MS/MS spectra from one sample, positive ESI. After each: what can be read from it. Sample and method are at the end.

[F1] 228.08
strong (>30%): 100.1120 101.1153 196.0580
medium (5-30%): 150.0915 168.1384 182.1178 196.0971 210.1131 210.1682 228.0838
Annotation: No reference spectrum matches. No confident formula. Small ions: 150.0915 C9H12NO+, 100.1120 C6H14N+. Eluted at 1.5 min.

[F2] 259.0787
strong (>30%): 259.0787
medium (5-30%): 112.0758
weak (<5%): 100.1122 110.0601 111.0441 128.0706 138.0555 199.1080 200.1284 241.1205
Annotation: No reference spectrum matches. No confident formula. Small ions: 128.0706 C6H10NO2+, 112.0758 C6H10NO+, 110.0601 C6H8NO+. Eluted at 1.5 min.

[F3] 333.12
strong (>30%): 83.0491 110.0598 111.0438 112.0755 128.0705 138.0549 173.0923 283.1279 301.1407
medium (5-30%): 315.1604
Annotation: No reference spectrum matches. No confident formula. Small ions: 173.0923 C7H13N2O3+, 138.0549 C7H8NO2+, 128.0705 C6H10NO2+, 112.0755 C6H10NO+, 111.0438 C6H7O2+, 110.0598 C6H8NO+, 83.0491 C5H7O+. Eluted at 1.5 min.

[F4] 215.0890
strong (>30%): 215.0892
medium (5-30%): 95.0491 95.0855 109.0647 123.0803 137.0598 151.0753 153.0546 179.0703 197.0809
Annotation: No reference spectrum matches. No confident formula. Eluted at 1.6 min.

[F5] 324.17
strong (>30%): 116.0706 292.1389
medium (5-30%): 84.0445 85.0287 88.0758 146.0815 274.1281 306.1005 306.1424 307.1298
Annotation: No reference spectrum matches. No confident formula. Small ions: 146.0815 C6H12NO3+, 116.0706 C5H10NO2+, 88.0758 C4H10NO+, 85.0287 C4H5O2+, 84.0445 C4H6NO+. Eluted at 1.6 min.

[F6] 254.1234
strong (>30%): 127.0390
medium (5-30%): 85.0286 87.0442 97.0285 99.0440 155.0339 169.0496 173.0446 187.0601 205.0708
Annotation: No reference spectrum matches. No confident formula. Small ions: 87.0442 C4H7O2+. Eluted at 1.6 min.

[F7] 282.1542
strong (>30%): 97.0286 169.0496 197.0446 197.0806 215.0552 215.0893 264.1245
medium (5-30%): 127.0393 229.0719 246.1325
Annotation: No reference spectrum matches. No confident formula. Small ions: 97.0286 C5H5O2+. Eluted at 1.6 min.

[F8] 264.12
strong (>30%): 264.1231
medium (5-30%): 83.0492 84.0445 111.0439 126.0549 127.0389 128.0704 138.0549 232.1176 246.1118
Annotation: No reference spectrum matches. No confident formula. Small ions: 138.0549 C7H8NO2+, 128.0704 C6H10NO2+, 127.0389 C6H7O3+, 126.0549 C6H8NO2+, 111.0439 C6H7O2+, 84.0445 C4H6NO+, 83.0492 C5H7O+. Eluted at 1.6 min.

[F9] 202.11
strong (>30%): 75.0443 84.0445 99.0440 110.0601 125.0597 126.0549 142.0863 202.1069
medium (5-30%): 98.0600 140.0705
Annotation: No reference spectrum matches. No confident formula. Eluted at 1.7 min.

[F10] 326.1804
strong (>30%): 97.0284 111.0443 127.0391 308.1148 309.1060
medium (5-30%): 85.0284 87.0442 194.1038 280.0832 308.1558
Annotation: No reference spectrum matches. No confident formula. Small ions: 127.0391 C6H7O3+, 111.0443 C6H7O2+, 97.0284 C5H5O2+, 87.0442 C4H7O2+, 85.0284 C4H5O2+. Eluted at 1.7 min.

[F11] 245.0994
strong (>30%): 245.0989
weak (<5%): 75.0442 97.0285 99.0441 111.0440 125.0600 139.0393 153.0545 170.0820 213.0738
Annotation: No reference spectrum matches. No confident formula. Small ions: 75.0442 C3H7O2+. Eluted at 1.7 min.

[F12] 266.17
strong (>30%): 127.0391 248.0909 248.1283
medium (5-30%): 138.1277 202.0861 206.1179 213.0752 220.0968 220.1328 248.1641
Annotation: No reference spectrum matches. No confident formula. Small ions: 138.1277 C9H16N+. Eluted at 1.7 min.

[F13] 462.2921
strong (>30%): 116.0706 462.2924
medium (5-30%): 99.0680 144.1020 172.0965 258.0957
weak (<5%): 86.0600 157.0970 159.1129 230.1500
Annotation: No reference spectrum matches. No confident formula. Small ions: 172.0965 C8H14NO3+, 144.1020 C7H14NO2+, 116.0706 C5H10NO2+. Eluted at 1.7 min.

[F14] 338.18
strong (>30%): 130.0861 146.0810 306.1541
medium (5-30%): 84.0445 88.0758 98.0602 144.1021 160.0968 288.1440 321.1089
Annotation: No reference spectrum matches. No confident formula. Small ions: 160.0968 C7H14NO3+, 146.0810 C6H12NO3+, 144.1021 C7H14NO2+, 130.0861 C6H12NO2+, 98.0602 C5H8NO+, 88.0758 C4H10NO+, 84.0445 C4H6NO+. Eluted at 1.7 min.

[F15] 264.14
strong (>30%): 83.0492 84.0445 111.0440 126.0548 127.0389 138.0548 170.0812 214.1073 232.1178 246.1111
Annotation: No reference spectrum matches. No confident formula. Small ions: 84.0445 C4H6NO+, 83.0492 C5H7O+. Eluted at 1.7 min.

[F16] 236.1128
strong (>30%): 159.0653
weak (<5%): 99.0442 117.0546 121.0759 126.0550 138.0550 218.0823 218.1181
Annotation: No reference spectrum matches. No confident formula. Small ions: 159.0653 C7H11O4+. Eluted at 1.7 min.

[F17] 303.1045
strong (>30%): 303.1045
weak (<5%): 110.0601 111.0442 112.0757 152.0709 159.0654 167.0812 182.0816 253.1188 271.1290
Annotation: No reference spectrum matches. No confident formula. Small ions: 167.0812 C8H11N2O2+, 159.0654 C7H11O4+, 112.0757 C6H10NO+, 111.0442 C6H7O2+, 110.0601 C6H8NO+. Eluted at 1.8 min.

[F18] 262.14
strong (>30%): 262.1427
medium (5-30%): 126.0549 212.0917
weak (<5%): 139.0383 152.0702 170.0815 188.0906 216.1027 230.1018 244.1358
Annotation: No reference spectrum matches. No confident formula. Small ions: 170.0815 C8H12NO3+, 152.0702 C8H10NO2+, 126.0549 C6H8NO2+. Eluted at 1.8 min.

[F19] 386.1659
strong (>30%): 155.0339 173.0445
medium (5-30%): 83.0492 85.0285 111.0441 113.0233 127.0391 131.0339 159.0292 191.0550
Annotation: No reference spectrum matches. No confident formula. Small ions: 173.0445 C7H9O5+, 159.0292 C6H7O5+, 155.0339 C7H7O4+, 131.0339 C5H7O4+, 127.0391 C6H7O3+, 113.0233 C5H5O3+, 111.0441 C6H7O2+, 85.0285 C4H5O2+, 83.0492 C5H7O+. Eluted at 1.8 min.

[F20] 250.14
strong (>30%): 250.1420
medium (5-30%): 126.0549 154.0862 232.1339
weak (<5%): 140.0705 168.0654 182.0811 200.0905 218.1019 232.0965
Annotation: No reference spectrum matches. No confident formula. Small ions: 154.0862 C8H12NO2+, 140.0705 C7H10NO2+, 126.0549 C6H8NO2+. Eluted at 1.8 min.

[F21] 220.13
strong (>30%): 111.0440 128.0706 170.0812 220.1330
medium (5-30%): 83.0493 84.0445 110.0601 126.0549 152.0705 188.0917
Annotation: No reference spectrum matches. No confident formula. Small ions: 128.0706 C6H10NO2+, 126.0549 C6H8NO2+, 111.0440 C6H7O2+, 110.0601 C6H8NO+, 84.0445 C4H6NO+, 83.0493 C5H7O+. Eluted at 1.8 min.

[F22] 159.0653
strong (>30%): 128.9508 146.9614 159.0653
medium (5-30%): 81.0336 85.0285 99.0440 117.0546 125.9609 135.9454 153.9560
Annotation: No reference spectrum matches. No confident formula. Small ions: 117.0546 C5H9O3+, 99.0440 C5H7O2+, 85.0285 C4H5O2+, 81.0336 C5H5O+. Eluted at 1.8 min.

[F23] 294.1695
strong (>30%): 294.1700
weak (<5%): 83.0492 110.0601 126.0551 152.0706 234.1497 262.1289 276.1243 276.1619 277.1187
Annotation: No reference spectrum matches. No confident formula. Small ions: 152.0706 C8H10NO2+, 126.0551 C6H8NO2+, 110.0601 C6H8NO+, 83.0492 C5H7O+. Eluted at 1.8 min.

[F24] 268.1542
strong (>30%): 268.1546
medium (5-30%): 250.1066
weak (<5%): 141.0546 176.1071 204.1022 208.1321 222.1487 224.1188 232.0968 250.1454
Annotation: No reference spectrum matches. No confident formula. Small ions: 141.0546 C7H9O3+. Eluted at 1.9 min.

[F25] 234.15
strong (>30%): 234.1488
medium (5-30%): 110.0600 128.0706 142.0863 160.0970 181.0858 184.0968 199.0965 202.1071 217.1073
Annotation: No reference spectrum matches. No confident formula. Small ions: 142.0863 C7H12NO2+, 128.0706 C6H10NO2+, 110.0600 C6H8NO+. Eluted at 1.9 min.

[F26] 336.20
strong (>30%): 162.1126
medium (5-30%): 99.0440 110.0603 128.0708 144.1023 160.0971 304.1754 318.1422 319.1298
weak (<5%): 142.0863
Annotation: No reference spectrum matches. No confident formula. Small ions: 162.1126 C7H16NO3+, 160.0971 C7H14NO3+, 144.1023 C7H14NO2+, 128.0708 C6H10NO2+, 110.0603 C6H8NO+, 99.0440 C5H7O2+. Eluted at 1.9 min.

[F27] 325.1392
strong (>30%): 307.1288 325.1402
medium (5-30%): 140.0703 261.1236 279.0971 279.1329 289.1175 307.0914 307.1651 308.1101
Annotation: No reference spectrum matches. No confident formula. Small ions: 140.0703 C7H10NO2+. Eluted at 1.9 min.

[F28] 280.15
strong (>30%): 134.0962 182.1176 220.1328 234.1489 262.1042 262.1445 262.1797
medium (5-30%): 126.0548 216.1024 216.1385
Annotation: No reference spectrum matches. No confident formula. Small ions: 126.0548 C6H8NO2+. Eluted at 1.9 min.

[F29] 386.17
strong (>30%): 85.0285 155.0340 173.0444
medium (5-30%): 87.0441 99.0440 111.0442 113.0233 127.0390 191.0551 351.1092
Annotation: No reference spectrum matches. No confident formula. Small ions: 173.0444 C7H9O5+, 155.0340 C7H7O4+, 127.0390 C6H7O3+, 113.0233 C5H5O3+, 111.0442 C6H7O2+, 99.0440 C5H7O2+, 87.0441 C4H7O2+, 85.0285 C4H5O2+. Eluted at 1.9 min.

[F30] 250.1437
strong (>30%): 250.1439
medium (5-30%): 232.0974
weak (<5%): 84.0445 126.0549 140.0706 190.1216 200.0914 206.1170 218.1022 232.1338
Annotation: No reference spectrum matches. No confident formula. Small ions: 140.0706 C7H10NO2+, 126.0549 C6H8NO2+, 84.0445 C4H6NO+. Eluted at 1.9 min.

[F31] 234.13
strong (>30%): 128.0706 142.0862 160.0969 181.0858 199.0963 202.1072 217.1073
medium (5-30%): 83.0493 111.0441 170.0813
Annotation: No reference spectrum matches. No confident formula. Eluted at 1.9 min.

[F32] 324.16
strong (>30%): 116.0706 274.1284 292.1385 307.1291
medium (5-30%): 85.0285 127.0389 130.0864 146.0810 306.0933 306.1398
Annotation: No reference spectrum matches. No confident formula. Small ions: 146.0810 C6H12NO3+, 130.0864 C6H12NO2+, 127.0389 C6H7O3+, 116.0706 C5H10NO2+, 85.0285 C4H5O2+. Eluted at 2.0 min.

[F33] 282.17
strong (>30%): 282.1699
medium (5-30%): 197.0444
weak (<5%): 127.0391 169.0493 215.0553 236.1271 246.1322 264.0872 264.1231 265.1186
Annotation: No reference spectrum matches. No confident formula. Small ions: 127.0391 C6H7O3+. Eluted at 2.0 min.

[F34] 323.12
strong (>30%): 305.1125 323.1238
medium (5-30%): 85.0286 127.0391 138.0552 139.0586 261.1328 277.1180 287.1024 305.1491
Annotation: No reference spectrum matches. No confident formula. Small ions: 138.0552 C7H8NO2+, 127.0391 C6H7O3+, 85.0286 C4H5O2+. Eluted at 2.0 min.

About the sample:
Source given for the study: environmental samples
Mass spectrometer: Q Exactive
Sample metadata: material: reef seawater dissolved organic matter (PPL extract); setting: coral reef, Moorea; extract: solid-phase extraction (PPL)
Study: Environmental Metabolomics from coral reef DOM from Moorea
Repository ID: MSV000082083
